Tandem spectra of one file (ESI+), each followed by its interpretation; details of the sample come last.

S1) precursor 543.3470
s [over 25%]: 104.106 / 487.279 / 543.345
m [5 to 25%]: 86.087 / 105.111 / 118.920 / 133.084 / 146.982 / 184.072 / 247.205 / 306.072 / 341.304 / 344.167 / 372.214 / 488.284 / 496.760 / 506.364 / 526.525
Fragments with one fitting formula: 104.106 C5H14NO+. Elutes at 9.1 min.

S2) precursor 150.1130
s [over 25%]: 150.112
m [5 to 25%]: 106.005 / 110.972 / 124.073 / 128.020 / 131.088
Best ion formula, uncertain: C6H16NO3+. Elutes at 8.6 min.

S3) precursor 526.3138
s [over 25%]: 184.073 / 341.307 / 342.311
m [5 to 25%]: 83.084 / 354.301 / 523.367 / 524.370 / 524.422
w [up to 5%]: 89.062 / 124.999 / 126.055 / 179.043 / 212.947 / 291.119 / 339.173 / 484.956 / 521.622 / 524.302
Probably LPS 18:0, C24H48NO9P, as [M+H]+. Elutes at 8.8 min.
Peaks:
  m/z 124.999 C2H6O4P+
  m/z 126.055 C6H8NO2+
  m/z 184.073 C5H15NO4P+
  m/z 341.307 C21H41O3+
  m/z 354.301 C21H40NO3+

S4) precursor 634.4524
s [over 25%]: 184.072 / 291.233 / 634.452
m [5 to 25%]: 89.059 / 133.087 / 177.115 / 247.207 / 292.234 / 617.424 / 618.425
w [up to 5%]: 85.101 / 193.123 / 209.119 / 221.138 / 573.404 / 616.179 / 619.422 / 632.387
Neutral losses: NH3 to 617.424. Fragments with one fitting formula: 89.059 C4H9O2+, 85.101 C6H13+. Elutes at 9.0 min.

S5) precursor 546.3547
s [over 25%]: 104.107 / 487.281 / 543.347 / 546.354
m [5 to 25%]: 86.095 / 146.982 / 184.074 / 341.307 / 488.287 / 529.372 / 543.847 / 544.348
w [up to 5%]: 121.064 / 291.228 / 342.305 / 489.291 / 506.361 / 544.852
Probably LPC 18:0, C26H54NO7P, as [M+Na]+. Elutes at 9.1 min.
Peaks:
  m/z 86.095 C5H12N+
  m/z 104.107 C5H14NO+
  m/z 121.064 C8H9O+
  m/z 146.982 C2H5NaO4P+
  m/z 487.281 C23H45NaO7P+ loss of C3H9N
  m/z 546.354 precursor

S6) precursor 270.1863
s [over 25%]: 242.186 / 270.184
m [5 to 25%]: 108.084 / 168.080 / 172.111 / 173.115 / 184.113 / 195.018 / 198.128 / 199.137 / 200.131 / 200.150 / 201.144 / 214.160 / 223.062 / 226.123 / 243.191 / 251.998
Composition C18H24NO+; not identified further. A better scan would help confirm this. Elutes at 8.7 min.

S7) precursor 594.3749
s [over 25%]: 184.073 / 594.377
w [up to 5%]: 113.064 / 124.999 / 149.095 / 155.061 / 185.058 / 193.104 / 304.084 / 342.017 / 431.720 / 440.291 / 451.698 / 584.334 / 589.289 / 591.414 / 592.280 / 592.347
Probably PC 21:1;O, C29H56NO9P, as [M+H]+. Elutes at 8.8 min.
Peaks:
  m/z 184.073 C5H15NO4P+
  m/z 594.377 precursor

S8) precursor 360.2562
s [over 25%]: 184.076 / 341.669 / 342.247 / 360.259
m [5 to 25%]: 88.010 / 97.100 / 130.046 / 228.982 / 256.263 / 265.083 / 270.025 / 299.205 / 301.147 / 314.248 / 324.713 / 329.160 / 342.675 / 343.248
Neutral losses: H2O to 342.247, CH2O2 to 314.248. Fragments with one fitting formula: 97.100 C7H13+. Elutes at 8.7 min.

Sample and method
Organism: Mus musculus
Acquired on: Bruker impact HD (Q-TOF)
Preparation in this study: Untargeted LC-MS/MS on a Bruker impact HD Q-TOF of extracts from maternal and fetal tissues, serum, urine, feces and cecal content.
Material: fetal liver
Time: embryonic day 17.5
Data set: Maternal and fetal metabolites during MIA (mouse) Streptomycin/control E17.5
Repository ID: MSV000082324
